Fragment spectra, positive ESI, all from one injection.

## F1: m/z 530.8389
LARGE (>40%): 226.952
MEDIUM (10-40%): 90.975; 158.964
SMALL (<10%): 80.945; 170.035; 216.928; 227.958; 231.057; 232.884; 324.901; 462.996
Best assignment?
Reads as inorganic or metal-containing ion. RT = 10.2 min

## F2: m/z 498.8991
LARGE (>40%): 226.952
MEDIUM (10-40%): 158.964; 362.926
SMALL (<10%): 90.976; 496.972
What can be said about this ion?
Reads as inorganic or metal-containing ion. RT = 10.2 min

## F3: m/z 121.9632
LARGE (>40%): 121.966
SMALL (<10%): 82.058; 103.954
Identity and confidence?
Reads as inorganic or metal-containing ion. A better scan would help confirm this. RT = 10.3 min

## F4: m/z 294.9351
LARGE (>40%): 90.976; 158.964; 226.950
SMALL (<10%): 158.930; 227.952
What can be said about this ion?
Reads as inorganic or metal-containing ion. RT = 10.3 min

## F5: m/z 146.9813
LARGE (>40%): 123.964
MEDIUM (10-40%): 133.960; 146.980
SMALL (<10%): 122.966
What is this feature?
Reads as inorganic or metal-containing ion. RT = 10.3 min

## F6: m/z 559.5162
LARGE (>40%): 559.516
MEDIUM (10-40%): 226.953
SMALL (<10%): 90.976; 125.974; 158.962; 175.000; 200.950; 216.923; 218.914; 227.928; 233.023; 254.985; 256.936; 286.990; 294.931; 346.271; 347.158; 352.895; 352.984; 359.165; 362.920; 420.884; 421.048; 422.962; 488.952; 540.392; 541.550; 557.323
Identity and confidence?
Best ion formula, uncertain: C34H68N2NaO2+. This ion alone may not settle the call. RT = 10.3 min

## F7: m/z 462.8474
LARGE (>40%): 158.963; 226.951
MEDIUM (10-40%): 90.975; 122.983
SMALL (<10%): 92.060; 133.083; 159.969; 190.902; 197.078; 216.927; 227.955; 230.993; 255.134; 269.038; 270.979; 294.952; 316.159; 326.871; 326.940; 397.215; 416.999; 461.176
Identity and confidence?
Reads as inorganic or metal-containing ion. RT = 10.3 min

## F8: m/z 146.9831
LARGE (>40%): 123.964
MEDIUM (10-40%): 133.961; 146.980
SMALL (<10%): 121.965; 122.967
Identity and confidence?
Reads as inorganic or metal-containing ion. RT = 10.3 min

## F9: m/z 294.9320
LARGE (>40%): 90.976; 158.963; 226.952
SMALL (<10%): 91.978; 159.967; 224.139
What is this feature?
Reads as inorganic or metal-containing ion. RT = 10.3 min

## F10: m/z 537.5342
LARGE (>40%): 282.279 [C18H36NO+]; 537.536 [C34H69N2O2+ precursor]
MEDIUM (10-40%): 281.298; 283.283; 299.305 [C18H39N2O+]
SMALL (<10%): 90.977; 300.308; 336.911; 499.284
Identity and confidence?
Tentatively N-[2-(hexadecanoylamino)ethyl]hexadecanamide, CCCCCCCCCCCCCCCC(=O)NCCNC(=O)CCCCCCCCCCCCCCC or a related isomer (C34H68N2O2, [M+H]+). A better scan would help confirm this. RT = 10.4 min.
Possible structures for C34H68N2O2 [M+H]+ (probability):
- N-[2-(hexadecanoylamino)ethyl]hexadecanamide, CCCCCCCCCCCCCCCC(=O)NCCNC(=O)CCCCCCCCCCCCCCC, p=0.70
- not listed, p=0.30

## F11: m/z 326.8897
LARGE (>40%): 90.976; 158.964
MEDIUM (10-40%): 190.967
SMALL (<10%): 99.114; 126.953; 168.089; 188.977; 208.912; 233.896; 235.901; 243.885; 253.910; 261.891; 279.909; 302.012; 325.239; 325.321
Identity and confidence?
Reads as inorganic or metal-containing ion. RT = 10.4 min

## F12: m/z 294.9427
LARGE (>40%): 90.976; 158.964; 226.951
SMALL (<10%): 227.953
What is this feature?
Reads as inorganic or metal-containing ion. RT = 10.4 min

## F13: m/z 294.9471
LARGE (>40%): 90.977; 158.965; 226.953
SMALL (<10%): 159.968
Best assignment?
Reads as inorganic or metal-containing ion. RT = 10.4 min

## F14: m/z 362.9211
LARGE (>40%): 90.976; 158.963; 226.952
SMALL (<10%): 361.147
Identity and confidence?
Reads as inorganic or metal-containing ion. RT = 10.5 min

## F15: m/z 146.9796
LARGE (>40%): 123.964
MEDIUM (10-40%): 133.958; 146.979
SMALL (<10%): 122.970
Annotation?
Reads as inorganic or metal-containing ion. RT = 10.5 min

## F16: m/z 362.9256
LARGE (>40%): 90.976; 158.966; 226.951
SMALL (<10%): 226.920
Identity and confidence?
Reads as inorganic or metal-containing ion. RT = 10.5 min

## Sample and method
Organism: Homo sapiens
Instrument: impact
Sample metadata: extract: ethanol-water (9:1); clinical group: healthy; time: day 18; material: feces; method: C18 reverse phase, ESI positive, Maxis Impact HD
Data set: Malawi Legume Study
Tags: Stool, metabolomics
